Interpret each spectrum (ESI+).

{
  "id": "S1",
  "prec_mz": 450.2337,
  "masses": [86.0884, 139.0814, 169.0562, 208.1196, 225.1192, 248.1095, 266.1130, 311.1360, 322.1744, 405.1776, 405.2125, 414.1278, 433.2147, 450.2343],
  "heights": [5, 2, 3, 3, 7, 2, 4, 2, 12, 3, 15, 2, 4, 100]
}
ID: Tentative composition C19H33N5NaO6+. Another ion of the same compound would help confirm this. (p = 0.52). Elutes at 58 s.
Peak assignments: 208.1196 = C9H14N5O+; 266.1130 = C12H16N3O4+; 405.2125 = C18H30N4NaO5+ loss of CH3NO; 450.2343 = C19H33N5NaO6+ (precursor)

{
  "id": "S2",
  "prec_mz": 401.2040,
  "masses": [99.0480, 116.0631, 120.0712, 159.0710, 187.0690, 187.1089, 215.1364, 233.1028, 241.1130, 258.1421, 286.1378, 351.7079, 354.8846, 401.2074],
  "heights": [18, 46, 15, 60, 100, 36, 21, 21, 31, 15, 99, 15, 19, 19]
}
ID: Composition C17H29N4O7+; not identified further. This scan alone may not settle the call. Elutes at 79 s.

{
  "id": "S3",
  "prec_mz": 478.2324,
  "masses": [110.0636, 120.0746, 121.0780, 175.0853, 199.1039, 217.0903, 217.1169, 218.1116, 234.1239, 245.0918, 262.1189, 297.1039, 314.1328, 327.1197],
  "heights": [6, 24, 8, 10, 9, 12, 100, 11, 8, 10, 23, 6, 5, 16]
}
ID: Tentative composition C22H32N5O7+. This scan alone may not settle the call. (p = 0.71). Elutes at 90 s.
Peak assignments: 175.0853 = C10H11N2O+; 199.1039 = C4H15N4O5+; 217.1169 = C9H17N2O4+; 218.1116 = C8H16N3O4+; 234.1239 = C12H16N3O2+; 245.0918 = C13H13N2O3+; 262.1189 = C13H16N3O3+; 314.1328 = C13H20N3O6+

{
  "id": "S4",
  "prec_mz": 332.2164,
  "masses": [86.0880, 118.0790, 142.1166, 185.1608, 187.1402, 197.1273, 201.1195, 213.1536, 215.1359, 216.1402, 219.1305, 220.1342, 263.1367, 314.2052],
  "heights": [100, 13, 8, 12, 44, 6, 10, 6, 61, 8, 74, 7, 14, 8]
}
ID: Tentative composition C15H30N3O5+. This scan alone may not settle the call. Much of the strong signal is not assigned to this ion. Elutes at 137 s.

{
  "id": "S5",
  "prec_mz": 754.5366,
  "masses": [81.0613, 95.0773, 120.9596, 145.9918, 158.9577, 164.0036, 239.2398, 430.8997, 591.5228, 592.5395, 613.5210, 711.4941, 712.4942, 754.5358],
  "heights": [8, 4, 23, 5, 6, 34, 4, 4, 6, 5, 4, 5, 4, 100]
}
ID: Tentative composition C40H78NNaO8P+. Elutes at 600 s.

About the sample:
Study organism: Homo sapiens
MS platform: maXis
Preparation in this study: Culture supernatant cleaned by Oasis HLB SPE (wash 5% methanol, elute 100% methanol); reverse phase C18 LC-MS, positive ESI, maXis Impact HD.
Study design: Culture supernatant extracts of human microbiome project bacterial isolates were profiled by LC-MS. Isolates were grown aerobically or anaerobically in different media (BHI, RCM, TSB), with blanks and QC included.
Sample: strain: Enterococcus faecalis HH22; setting: aerobic; medium: tryptic soy broth; method: C18 reverse phase, positive ESI, maXis Impact HD; extract: SPE, 100% methanol elution; material: culture supernatant
Project: HMP cultures full set
Accession: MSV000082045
